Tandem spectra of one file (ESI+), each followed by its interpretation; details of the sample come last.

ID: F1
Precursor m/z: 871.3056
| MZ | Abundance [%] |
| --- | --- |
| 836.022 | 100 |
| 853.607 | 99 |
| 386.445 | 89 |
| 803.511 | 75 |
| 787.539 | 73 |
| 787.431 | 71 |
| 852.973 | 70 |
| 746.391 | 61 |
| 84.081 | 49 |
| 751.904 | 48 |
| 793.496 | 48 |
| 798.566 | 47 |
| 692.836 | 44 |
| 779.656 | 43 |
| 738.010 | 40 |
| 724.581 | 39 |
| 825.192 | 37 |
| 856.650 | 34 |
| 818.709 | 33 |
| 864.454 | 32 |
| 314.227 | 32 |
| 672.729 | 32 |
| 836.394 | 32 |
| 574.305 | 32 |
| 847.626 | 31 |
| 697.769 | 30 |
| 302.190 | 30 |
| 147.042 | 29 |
No confident formula. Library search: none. The spectrum may be mixed. Observed at 10.2 min. Energy setting: 15.

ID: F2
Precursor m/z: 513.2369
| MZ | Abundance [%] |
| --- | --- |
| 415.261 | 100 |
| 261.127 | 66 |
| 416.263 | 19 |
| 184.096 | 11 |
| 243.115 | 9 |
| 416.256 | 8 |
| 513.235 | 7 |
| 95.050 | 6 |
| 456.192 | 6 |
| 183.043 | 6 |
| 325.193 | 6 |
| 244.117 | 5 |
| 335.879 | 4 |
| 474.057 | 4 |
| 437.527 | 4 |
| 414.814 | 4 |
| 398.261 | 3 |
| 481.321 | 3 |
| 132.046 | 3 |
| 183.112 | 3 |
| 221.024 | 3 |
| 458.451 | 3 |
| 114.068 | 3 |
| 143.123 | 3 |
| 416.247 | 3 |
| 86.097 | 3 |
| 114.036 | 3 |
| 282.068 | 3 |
Likely decanoyl-4'-phosphopantetheine, CCCCCCCCCC(=O)SCCNC(=O)CCNC(=O)C(O)C(C)(C)COP(=O)(O)O (C21H41N2O8PS, [M+H]+). Confidence 0.83. Observed at 10.2 min. Energy setting: 15.
Fragment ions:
m/z 95.050 C6H7O+
m/z 184.096 C9H14NO3+
m/z 415.261 C21H39N2O4S+
m/z 416.256 C21H39NO5P+
m/z 513.235 precursor
Candidates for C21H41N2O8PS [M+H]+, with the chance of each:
decanoyl-4'-phosphopantetheine, CCCCCCCCCC(=O)SCCNC(=O)CCNC(=O)C(O)C(C)(C)COP(=O)(O)O 0.83
not listed 0.17

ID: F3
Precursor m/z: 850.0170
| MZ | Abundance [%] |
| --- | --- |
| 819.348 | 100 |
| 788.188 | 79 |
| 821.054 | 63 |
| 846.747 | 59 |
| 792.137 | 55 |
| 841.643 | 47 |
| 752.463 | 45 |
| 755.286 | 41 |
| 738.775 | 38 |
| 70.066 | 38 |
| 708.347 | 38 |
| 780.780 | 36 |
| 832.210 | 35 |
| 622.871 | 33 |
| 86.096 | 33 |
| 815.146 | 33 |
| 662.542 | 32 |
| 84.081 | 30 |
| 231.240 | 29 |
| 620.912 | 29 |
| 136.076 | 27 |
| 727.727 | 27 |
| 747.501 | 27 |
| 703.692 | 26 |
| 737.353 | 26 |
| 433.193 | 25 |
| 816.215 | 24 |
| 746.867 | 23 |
No confident formula. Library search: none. The spectrum may be mixed. Observed at 10.0 min. Energy setting: 15.

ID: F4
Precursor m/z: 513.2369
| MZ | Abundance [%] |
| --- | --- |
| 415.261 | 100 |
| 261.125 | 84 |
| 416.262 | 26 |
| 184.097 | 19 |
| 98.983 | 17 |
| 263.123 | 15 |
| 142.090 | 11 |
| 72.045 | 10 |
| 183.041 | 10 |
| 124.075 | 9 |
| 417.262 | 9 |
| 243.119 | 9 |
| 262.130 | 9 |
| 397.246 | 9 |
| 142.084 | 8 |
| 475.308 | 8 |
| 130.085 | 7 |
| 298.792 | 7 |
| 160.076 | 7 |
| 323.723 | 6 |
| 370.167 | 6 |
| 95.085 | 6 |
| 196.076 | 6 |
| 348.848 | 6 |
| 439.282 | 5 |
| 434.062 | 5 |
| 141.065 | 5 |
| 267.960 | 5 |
Likely decanoyl-4'-phosphopantetheine, CCCCCCCCCC(=O)SCCNC(=O)CCNC(=O)C(O)C(C)(C)COP(=O)(O)O (C21H41N2O8PS, [M+H]+). Confidence 0.71. Observed at 10.2 min. Energy setting: 15.
Fragment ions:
m/z 72.045 C3H6NO+
m/z 95.085 C7H11+
m/z 98.983 H4O4P+
m/z 124.075 C7H10NO+
m/z 130.085 C6H12NO2+
m/z 142.084 C7H12NO2+
m/z 160.076 C10H10NO+
m/z 184.097 C9H14NO3+
m/z 196.076 C13H10NO+
m/z 370.167 C18H28NO5S+
m/z 397.246 C17H38N2O6P+
m/z 415.261 C21H39N2O4S+
Candidates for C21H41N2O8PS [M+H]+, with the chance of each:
decanoyl-4'-phosphopantetheine, CCCCCCCCCC(=O)SCCNC(=O)CCNC(=O)C(O)C(C)(C)COP(=O)(O)O 0.71
not listed 0.29

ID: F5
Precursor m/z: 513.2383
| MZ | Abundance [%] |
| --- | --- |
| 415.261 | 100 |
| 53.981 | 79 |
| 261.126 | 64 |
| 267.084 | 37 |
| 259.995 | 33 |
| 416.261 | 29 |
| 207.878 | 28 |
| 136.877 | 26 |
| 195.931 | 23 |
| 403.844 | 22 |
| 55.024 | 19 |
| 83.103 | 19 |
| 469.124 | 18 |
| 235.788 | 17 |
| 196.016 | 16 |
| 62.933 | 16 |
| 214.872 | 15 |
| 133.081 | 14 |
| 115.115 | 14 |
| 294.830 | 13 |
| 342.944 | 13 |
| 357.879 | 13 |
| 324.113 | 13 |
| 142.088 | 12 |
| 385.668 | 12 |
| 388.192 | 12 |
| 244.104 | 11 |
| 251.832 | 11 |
C21H42N2O8PS+; most likely C21H41N2O8PS as [M+H]+. No structure assigned. Observed at 10.3 min. Energy setting: 15.

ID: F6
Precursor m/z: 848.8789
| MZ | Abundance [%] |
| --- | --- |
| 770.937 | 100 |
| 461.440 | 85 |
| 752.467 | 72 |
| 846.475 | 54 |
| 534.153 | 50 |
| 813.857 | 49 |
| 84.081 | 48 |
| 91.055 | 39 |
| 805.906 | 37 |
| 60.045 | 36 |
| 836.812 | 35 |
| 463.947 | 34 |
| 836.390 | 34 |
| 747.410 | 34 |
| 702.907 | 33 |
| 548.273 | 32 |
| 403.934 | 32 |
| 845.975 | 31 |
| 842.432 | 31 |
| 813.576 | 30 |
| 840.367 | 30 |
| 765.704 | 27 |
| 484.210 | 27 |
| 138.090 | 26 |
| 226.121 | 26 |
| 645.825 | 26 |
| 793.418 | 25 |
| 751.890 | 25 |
No confident formula. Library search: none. The spectrum may be mixed. Observed at 10.1 min. Energy setting: 15.

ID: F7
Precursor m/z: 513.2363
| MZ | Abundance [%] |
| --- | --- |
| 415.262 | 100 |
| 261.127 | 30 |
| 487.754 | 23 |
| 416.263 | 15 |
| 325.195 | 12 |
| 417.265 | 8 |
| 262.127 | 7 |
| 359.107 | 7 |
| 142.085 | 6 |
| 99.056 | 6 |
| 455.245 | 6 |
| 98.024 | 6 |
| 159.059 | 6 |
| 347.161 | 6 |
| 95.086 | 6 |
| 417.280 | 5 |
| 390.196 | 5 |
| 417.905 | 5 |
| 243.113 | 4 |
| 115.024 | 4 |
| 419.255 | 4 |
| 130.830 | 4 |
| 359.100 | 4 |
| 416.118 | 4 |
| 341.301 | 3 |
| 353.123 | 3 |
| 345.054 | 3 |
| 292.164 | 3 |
Likely decanoyl-4'-phosphopantetheine, CCCCCCCCCC(=O)SCCNC(=O)CCNC(=O)C(O)C(C)(C)COP(=O)(O)O (C21H41N2O8PS, [M+H]+). Class: Carboxylic acids and derivatives. This scan alone may not settle the call. Confidence 0.70. Observed at 10.3 min. Energy setting: 15.
Fragment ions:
m/z 95.086 C7H11+
m/z 98.024 C4H4NO2+
m/z 99.056 C4H7N2O+
m/z 142.085 C7H12NO2+
m/z 159.059 C6H11N2OS+
m/z 415.262 C21H39N2O4S+
m/z 417.280 C21H41N2O4S+
Candidates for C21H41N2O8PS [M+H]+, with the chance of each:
decanoyl-4'-phosphopantetheine, CCCCCCCCCC(=O)SCCNC(=O)CCNC(=O)C(O)C(C)(C)COP(=O)(O)O 0.70
not listed 0.30

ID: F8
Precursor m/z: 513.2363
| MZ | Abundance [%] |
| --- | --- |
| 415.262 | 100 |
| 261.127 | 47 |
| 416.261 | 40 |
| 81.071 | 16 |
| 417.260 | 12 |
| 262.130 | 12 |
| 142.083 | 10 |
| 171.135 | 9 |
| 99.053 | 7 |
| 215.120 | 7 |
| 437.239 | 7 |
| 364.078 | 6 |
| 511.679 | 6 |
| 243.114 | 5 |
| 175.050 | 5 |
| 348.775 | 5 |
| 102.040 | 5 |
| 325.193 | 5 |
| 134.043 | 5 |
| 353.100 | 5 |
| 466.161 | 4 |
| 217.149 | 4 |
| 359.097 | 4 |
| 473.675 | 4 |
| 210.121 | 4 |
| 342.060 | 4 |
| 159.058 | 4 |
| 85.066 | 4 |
Likely decanoyl-4'-phosphopantetheine, CCCCCCCCCC(=O)SCCNC(=O)CCNC(=O)C(O)C(C)(C)COP(=O)(O)O (C21H41N2O8PS, [M+H]+). Class: Carboxylic acids and derivatives. Confidence 0.71. Observed at 10.1 min. Energy setting: 15.
Fragment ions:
m/z 81.071 C6H9+
m/z 134.043 C4H8NO4+
m/z 171.135 C10H19O2+
m/z 415.262 C21H39N2O4S+
m/z 437.239 C19H38N2O7P+
Candidates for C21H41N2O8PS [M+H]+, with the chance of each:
decanoyl-4'-phosphopantetheine, CCCCCCCCCC(=O)SCCNC(=O)CCNC(=O)C(O)C(C)(C)COP(=O)(O)O 0.71
not listed 0.29

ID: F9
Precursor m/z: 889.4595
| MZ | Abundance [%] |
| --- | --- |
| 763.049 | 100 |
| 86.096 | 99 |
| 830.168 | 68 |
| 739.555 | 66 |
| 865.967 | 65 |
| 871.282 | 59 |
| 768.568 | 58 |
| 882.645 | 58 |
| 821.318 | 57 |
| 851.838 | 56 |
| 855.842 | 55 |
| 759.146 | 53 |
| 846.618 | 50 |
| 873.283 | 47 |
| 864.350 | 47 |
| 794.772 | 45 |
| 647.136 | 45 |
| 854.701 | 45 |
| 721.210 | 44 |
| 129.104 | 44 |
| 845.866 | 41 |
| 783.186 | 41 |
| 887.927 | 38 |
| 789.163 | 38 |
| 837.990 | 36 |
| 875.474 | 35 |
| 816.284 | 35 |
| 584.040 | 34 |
No confident formula. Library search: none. The spectrum may be mixed. Observed at 10.0 min. Energy setting: 15.

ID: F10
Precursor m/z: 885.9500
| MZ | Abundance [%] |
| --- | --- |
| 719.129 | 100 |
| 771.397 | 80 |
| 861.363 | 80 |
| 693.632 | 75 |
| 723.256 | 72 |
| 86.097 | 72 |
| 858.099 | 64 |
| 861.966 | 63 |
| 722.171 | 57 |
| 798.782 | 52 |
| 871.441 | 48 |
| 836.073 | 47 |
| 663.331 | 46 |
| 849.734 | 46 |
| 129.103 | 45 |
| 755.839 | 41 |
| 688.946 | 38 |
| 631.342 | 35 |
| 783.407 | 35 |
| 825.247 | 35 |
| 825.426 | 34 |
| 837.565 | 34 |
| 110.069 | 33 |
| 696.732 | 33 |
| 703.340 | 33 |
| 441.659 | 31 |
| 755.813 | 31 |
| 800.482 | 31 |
No confident formula. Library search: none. The spectrum may be mixed. Observed at 10.1 min. Energy setting: 15.

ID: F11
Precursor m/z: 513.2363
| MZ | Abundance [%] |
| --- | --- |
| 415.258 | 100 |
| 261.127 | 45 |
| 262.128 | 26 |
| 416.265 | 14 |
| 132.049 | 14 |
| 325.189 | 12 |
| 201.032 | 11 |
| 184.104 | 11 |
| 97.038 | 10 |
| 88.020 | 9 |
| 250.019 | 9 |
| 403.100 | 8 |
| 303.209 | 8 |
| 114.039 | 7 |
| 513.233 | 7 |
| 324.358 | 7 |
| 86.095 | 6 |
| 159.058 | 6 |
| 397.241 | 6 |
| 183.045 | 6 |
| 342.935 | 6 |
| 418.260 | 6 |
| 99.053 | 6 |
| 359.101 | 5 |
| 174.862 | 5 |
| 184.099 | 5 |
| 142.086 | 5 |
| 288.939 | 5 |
Best ion formula, uncertain: C21H42N2O8PS+. Confidence 0.58. Observed at 10.1 min. Energy setting: 15.
Fragment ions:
m/z 86.095 C5H12N+
m/z 88.020 C3H6NS+
m/z 97.038 C4H5N2O+
m/z 99.053 C4H7N2O+
m/z 132.049 C5H10NOS+
m/z 142.086 C7H12NO2+
m/z 359.101 C11H24N2O7PS+
m/z 397.241 C17H38N2O6P+
m/z 415.258 C21H39N2O4S+
m/z 418.260 C21H40NO5S+
m/z 513.233 precursor
Candidates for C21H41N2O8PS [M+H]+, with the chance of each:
decanoyl-4'-phosphopantetheine, CCCCCCCCCC(=O)SCCNC(=O)CCNC(=O)C(O)C(C)(C)COP(=O)(O)O 0.44
not listed 0.56

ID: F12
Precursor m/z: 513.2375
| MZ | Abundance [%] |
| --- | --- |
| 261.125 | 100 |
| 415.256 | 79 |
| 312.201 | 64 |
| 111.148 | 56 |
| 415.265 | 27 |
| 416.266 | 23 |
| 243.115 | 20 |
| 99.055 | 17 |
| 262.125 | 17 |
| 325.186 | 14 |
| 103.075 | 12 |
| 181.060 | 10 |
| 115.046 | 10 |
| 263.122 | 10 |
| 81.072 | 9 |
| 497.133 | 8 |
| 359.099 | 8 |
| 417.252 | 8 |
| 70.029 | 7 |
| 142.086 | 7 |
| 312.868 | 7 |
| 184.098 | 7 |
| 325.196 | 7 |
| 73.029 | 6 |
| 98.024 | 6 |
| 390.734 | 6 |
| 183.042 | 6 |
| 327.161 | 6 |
C21H42N2O8PS+; most likely C21H41N2O8PS as [M+H]+. No structure assigned. Confidence 0.71. Observed at 10.3 min. Energy setting: 15.
Fragment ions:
m/z 70.029 C3H4NO+
m/z 73.029 C3H5O2+
m/z 98.024 C4H4NO2+
m/z 99.055 C4H7N2O+
m/z 103.075 C5H11O2+
m/z 142.086 C7H12NO2+
m/z 184.098 C9H14NO3+
m/z 359.099 C11H24N2O7PS+
Candidates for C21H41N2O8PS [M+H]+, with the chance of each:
decanoyl-4'-phosphopantetheine, CCCCCCCCCC(=O)SCCNC(=O)CCNC(=O)C(O)C(C)(C)COP(=O)(O)O 0.41
not listed 0.59

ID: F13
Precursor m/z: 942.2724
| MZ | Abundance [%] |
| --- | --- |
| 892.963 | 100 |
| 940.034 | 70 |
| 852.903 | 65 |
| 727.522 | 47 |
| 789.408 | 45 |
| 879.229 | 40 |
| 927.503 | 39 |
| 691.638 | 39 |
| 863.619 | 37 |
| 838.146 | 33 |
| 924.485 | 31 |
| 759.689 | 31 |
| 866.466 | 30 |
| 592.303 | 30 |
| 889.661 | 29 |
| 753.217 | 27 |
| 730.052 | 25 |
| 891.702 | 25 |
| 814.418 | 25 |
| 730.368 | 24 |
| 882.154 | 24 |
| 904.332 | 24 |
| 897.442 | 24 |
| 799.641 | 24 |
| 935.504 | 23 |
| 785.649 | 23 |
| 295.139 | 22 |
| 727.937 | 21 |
No confident formula. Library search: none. The spectrum may be mixed. Observed at 10.1 min. Energy setting: 15.

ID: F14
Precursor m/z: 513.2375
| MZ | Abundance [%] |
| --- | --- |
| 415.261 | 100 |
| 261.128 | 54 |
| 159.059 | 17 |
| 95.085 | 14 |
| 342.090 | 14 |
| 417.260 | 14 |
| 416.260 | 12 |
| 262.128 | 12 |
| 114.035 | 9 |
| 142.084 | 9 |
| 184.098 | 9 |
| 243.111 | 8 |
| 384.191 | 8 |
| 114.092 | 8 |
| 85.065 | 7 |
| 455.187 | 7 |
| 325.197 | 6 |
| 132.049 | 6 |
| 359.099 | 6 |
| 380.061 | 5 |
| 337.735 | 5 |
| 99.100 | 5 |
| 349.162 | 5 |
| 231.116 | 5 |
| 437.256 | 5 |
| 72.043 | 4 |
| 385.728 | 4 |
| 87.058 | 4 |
Likely decanoyl-4'-phosphopantetheine, CCCCCCCCCC(=O)SCCNC(=O)CCNC(=O)C(O)C(C)(C)COP(=O)(O)O (C21H41N2O8PS, [M+H]+). Confidence 0.71. Observed at 10.3 min. Energy setting: 15.
Fragment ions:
m/z 72.043 C3H6NO+
m/z 85.065 C5H9O+
m/z 95.085 C7H11+
m/z 114.035 C5H8NS+
m/z 114.092 C6H12NO+
m/z 142.084 C7H12NO2+
m/z 159.059 C6H11N2OS+
m/z 359.099 C11H24N2O7PS+
m/z 415.261 C21H39N2O4S+
m/z 455.187 C19H36O8PS+
Candidates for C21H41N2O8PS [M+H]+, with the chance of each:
decanoyl-4'-phosphopantetheine, CCCCCCCCCC(=O)SCCNC(=O)CCNC(=O)C(O)C(C)(C)COP(=O)(O)O 0.71
not listed 0.29

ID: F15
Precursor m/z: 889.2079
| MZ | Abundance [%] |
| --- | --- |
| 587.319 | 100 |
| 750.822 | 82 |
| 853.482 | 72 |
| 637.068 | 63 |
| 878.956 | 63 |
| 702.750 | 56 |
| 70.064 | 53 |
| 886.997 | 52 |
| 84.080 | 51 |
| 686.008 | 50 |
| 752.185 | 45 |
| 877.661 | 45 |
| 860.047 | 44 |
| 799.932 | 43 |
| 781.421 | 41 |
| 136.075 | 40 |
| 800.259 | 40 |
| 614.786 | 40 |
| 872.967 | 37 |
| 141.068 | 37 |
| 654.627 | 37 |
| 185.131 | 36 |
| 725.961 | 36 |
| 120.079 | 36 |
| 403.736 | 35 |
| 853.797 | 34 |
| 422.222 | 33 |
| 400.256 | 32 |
No confident formula. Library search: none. The spectrum may be mixed. Observed at 10.3 min. Energy setting: 15.

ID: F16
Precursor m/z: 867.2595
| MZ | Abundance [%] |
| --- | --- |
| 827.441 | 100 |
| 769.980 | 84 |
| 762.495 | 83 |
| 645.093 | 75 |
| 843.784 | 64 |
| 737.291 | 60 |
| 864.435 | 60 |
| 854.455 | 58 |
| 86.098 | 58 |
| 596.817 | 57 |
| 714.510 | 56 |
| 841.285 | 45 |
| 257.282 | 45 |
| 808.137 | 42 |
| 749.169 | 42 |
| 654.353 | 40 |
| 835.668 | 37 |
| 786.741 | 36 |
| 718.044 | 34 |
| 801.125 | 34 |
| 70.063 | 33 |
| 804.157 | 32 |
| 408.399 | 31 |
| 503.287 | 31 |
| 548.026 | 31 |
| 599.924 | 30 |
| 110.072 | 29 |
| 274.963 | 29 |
No confident formula. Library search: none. The spectrum may be mixed. Observed at 10.3 min. Energy setting: 15.

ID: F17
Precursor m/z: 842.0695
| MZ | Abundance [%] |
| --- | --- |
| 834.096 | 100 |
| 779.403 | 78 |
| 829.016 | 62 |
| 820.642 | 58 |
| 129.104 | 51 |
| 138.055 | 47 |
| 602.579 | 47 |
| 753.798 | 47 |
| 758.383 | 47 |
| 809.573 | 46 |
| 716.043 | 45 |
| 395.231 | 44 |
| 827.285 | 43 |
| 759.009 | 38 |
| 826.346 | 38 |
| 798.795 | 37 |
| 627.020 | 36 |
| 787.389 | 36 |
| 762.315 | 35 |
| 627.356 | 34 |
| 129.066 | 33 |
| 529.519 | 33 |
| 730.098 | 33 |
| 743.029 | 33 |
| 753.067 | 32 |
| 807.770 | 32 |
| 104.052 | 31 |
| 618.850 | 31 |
No confident formula. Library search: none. The spectrum may be mixed. Observed at 10.3 min. Energy setting: 15.

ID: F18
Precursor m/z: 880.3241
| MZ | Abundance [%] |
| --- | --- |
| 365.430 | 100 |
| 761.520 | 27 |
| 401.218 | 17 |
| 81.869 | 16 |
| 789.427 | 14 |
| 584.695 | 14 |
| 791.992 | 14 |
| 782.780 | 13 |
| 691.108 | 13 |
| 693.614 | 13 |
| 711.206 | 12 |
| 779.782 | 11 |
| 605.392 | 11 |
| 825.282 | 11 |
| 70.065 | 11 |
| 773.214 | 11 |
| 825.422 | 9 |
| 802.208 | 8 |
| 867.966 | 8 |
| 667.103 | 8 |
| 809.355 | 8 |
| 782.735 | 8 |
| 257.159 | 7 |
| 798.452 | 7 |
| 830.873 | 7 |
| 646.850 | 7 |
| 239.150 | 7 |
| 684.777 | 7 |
No confident formula. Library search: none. The spectrum may be mixed. Observed at 10.1 min. Energy setting: 15.

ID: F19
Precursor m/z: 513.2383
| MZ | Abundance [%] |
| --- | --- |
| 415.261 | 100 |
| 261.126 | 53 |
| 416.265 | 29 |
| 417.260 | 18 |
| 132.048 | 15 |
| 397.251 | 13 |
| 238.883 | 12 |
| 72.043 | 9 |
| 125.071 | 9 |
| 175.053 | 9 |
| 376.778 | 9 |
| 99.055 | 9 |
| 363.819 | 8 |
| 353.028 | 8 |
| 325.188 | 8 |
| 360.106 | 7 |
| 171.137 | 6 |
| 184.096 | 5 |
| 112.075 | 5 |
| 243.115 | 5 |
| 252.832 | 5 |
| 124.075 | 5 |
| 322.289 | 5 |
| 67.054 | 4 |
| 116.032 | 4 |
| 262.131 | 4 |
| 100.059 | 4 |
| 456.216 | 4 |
Tentatively decanoyl-4'-phosphopantetheine, CCCCCCCCCC(=O)SCCNC(=O)CCNC(=O)C(O)C(C)(C)COP(=O)(O)O (C21H41N2O8PS, [M+H]+). Class: Carboxylic acids and derivatives. Confidence 0.69. Observed at 10.3 min. Energy setting: 15.
Fragment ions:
m/z 67.054 C5H7+
m/z 72.043 C3H6NO+
m/z 99.055 C4H7N2O+
m/z 112.075 C6H10NO+
m/z 116.032 C4H6NO3+
m/z 124.075 C7H10NO+
m/z 132.048 C5H10NOS+
m/z 171.137 C10H19O2+
m/z 184.096 C9H14NO3+
m/z 415.261 C21H39N2O4S+
m/z 456.216 C19H39NO7PS+
Candidates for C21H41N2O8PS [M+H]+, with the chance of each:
decanoyl-4'-phosphopantetheine, CCCCCCCCCC(=O)SCCNC(=O)CCNC(=O)C(O)C(C)(C)COP(=O)(O)O 0.69
not listed 0.31

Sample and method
Acquired on: Waters SYNAPT G2-S
